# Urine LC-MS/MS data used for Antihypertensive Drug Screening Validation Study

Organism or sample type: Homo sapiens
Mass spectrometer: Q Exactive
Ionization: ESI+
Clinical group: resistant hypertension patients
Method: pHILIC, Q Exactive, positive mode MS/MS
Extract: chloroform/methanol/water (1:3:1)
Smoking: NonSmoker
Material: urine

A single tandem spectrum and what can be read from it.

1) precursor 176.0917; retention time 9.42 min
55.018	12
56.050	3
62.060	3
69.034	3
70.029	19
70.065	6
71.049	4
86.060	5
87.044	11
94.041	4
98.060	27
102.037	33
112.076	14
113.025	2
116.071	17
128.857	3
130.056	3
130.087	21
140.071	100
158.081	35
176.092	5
By mass alone: 158.081 C7H12NO3+, 116.071 C5H10NO2+, 112.076 C6H10NO+, 98.060 C5H8NO+, 87.044 C4H7O2+, 70.065 C4H8N+, 70.029 C3H4NO+, 55.018 C3H3O+.
